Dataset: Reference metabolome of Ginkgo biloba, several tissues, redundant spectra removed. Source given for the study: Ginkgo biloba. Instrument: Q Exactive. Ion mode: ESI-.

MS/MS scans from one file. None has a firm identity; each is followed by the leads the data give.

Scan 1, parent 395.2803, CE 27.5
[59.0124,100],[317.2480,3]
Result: C23H39O5-; most likely C23H40O5 as [M-H]-. No structure assigned.

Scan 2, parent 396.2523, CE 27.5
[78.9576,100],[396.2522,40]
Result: Tentative composition C18H39NO6P-.

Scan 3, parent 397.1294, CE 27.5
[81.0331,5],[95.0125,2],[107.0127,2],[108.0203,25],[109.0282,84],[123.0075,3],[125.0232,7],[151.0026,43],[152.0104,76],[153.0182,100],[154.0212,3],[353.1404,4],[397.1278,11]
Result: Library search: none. Formula candidates: C15H21N6O5S- 0.09. Fragments with one fitting formula: 108.0203 C4H2N3O-.

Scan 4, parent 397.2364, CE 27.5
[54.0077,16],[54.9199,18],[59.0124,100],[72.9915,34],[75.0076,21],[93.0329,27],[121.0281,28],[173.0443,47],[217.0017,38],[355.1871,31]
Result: Tentative composition C18H38O7P-.

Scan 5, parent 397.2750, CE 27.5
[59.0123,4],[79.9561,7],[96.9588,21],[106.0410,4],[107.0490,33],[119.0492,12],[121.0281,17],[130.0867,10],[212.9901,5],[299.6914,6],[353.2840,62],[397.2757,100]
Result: Tentative composition C26H37O3-.

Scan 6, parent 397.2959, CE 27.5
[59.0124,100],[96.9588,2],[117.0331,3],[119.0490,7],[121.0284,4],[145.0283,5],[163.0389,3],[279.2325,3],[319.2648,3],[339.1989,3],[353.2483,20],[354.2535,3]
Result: C23H41O5-; most likely C23H42O5 as [M-H]-. No structure assigned.

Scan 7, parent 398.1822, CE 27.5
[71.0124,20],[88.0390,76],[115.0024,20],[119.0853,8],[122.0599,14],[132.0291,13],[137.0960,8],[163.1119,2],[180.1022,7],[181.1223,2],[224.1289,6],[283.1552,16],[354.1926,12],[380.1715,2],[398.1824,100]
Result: Tentative composition C19H28NO8-.

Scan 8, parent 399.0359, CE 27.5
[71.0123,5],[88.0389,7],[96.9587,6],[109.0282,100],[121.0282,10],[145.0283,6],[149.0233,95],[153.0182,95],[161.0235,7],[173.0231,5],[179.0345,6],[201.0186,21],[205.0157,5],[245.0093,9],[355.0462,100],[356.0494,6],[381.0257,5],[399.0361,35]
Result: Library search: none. Formula: undetermined. Mass differences fit CO2 to 355.0462.

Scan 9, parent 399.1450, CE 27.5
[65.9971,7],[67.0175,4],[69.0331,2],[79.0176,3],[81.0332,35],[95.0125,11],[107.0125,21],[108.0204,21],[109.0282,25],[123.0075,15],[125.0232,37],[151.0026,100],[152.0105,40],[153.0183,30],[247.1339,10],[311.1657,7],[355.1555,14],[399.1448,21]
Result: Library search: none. Formula: undetermined. Mass differences fit CO2 to 355.1555. Fragments with one fitting formula: 108.0204 C4H2N3O-.

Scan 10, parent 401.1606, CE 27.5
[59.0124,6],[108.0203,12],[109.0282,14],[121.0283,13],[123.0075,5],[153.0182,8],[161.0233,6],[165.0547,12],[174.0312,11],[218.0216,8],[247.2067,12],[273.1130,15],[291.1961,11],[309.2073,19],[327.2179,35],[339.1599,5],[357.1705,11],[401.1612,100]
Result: C22H25O7-; most likely C22H26O7 as [M-H]-. No structure assigned.

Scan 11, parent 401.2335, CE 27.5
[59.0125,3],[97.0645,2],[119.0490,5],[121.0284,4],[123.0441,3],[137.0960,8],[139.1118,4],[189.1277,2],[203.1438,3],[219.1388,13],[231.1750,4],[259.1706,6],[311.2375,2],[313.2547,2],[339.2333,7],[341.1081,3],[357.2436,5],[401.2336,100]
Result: Composition C24H33O5-; not identified further.

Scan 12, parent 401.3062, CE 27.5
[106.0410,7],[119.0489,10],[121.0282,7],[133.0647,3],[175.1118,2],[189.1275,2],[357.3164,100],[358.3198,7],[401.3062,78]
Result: Tentatively 2-hydroxy-6-[(Z)-nonadec-8-enyl]benzoic acid, CCCCCCCCCCC=CCCCCCCCc1cccc(O)c1C(=O)O or a related isomer (C26H42O3, [M-H]-).
Ranked candidates for C26H42O3 [M-H]-: 0.20 2-hydroxy-6-nonadec-12-enylbenzoic acid, CCCCCCC=CCCCCCCCCCCCc1cccc(O)c1C(=O)O | 0.16 2-hydroxy-6-[(Z)-nonadec-8-enyl]benzoic acid, CCCCCCCCCCC=CCCCCCCCc1cccc(O)c1C(=O)O | 0.09 2-hydroxy-6-nonadec-16-enylbenzoic acid, CCC=CCCCCCCCCCCCCCCCc1cccc(O)c1C(=O)O | 0.08 CCCCCC=CCCCCCCCCCCCCc1cccc(O)c1C(=O)O (in silico) | 0.04 CCCC=CCCCCCCCCCCCCCCc1cccc(O)c1C(=O)O (in silico) | 0.43 other
Annotated peaks: 357.3164 C25H41O- loss of CO2 | 401.3062 C26H41O3- precursor

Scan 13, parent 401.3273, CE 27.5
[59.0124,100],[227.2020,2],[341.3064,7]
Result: Composition C23H45O5-; not identified further.

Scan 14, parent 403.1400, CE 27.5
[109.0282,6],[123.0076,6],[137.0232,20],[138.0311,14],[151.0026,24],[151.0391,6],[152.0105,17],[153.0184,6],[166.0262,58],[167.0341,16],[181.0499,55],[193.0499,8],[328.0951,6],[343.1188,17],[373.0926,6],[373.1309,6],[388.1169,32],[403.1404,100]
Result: Composition C21H23O8-; not identified further.

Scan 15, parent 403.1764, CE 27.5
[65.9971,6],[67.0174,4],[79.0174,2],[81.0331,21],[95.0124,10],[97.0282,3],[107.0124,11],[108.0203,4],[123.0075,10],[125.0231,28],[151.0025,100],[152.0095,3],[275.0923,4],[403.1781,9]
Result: Tentative composition C22H27O7-.

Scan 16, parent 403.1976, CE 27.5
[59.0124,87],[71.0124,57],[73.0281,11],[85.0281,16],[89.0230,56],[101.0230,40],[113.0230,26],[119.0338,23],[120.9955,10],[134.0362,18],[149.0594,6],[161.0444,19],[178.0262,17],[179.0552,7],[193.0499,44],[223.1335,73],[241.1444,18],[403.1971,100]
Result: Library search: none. Formula: undetermined. Mass differences fit C6H10O5 to 241.1444, C6H12O6 to 223.1335.

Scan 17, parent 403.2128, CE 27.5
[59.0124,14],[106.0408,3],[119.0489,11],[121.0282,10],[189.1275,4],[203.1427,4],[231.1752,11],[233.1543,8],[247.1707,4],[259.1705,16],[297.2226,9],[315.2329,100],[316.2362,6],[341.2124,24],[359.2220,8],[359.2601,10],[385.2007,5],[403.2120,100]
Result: C23H31O6-; most likely C23H32O6 as [M-H]-. No structure assigned.
Annotated peaks: 231.1752 C16H23O- | 233.1543 C15H21O2- | 259.1705 C17H23O2- | 297.2226 C21H29O- | 315.2329 C21H31O2- loss of C2O4 | 341.2124 C22H29O3- loss of CH2O3 | 403.2120 C23H31O6- precursor

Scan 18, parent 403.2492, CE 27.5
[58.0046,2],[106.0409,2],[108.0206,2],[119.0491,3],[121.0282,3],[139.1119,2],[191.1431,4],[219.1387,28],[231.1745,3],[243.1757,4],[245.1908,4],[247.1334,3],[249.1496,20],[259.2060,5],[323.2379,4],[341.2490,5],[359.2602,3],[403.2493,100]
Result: C24H35O5-; most likely C24H36O5 as [M-H]-. No structure assigned.
Ranked candidates for C24H36O5 [M-H]-: 0.06 3a-7,12-diketo-cholanic-acid, CC(CCC(=O)O)C1CCC2C3C(=O)CC4CC(O)CCC4(C)C3CC(=O)C12C | 0.05 7alpha,12alpha-dihydroxy-3-oxochol-4-en-24-oate, CC(CCC(=O)O)C1CCC2C3C(O)CC4=CC(=O)CCC4(C)C3CC(O)C12C | 0.89 other
Annotated peaks: 219.1387 C14H19O2- | 243.1757 C17H23O- | 245.1908 C17H25O- | 247.1334 C15H19O3- | 249.1496 C15H21O3- | 323.2379 C23H31O- loss of CH4O4 | 341.2490 C23H33O2- loss of CH2O3 | 359.2602 C23H35O3- loss of CO2 | 403.2493 C24H35O5- precursor

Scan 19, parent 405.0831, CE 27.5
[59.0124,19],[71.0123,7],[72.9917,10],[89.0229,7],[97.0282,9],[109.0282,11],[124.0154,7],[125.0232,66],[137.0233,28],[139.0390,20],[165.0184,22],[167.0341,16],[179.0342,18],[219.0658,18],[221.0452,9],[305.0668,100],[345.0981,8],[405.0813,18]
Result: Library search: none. Formula: undetermined.

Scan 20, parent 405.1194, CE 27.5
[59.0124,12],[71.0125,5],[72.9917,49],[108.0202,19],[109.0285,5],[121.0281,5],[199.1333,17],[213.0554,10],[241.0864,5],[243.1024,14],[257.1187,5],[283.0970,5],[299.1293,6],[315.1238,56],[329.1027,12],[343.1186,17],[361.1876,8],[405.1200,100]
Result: Tentative composition C20H21O9-.
Annotated peaks: 213.0554 C13H9O3- | 241.0864 C15H13O3- | 243.1024 C15H15O3- | 257.1187 C16H17O3- | 283.0970 C17H15O4- | 299.1293 C18H19O4- | 315.1238 C18H19O5- loss of C2H2O4 | 329.1027 C18H17O6- loss of C2H4O3 | 343.1186 C19H19O6- loss of CH2O3 | 405.1200 C20H21O9- precursor

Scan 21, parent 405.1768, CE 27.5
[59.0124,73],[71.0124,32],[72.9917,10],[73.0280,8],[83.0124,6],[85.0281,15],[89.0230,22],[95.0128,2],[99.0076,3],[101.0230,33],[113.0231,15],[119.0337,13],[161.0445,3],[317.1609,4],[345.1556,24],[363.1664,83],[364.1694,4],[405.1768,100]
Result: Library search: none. Formula: undetermined. Mass differences fit C2H2O to 363.1664, C2H4O2 to 345.1556.

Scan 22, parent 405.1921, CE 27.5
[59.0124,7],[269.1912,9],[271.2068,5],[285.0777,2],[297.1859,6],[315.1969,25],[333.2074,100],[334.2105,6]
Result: C22H29O7-; most likely C22H30O7 as [M-H]-. No structure assigned.
Annotated peaks: 269.1912 C19H25O- | 271.2068 C19H27O- | 297.1859 C20H25O2- | 315.1969 C20H27O3- loss of C2H2O4 | 333.2074 C20H29O4- loss of C2O3

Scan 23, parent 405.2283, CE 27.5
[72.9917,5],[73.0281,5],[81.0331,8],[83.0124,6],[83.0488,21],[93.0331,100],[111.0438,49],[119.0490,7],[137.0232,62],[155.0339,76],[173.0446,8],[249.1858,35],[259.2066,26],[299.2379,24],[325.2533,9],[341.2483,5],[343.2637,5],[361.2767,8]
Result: Composition C23H33O6-; not identified further.

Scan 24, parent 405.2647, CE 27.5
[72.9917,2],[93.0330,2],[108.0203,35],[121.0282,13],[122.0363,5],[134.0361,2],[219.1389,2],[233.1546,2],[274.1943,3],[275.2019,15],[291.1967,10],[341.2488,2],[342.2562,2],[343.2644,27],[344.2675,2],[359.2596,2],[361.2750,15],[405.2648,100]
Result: Composition C24H37O5-; not identified further.
Annotated peaks: 219.1389 C14H19O2- | 233.1546 C15H21O2- | 275.2019 C18H27O2- | 291.1967 C18H27O3- | 341.2488 C23H33O2- loss of CH2O2 + H2O | 343.2644 C23H35O2- loss of CH2O3 | 359.2596 C23H35O3- loss of CH2O2 | 361.2750 C23H37O3- loss of CO2 | 405.2648 C24H37O5- precursor

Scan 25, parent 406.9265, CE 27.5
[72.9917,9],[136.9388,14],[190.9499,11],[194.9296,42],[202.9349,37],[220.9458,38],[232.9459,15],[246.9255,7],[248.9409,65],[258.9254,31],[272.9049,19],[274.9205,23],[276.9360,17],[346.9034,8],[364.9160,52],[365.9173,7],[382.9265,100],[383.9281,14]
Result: Reads as inorganic or metal-containing ion.
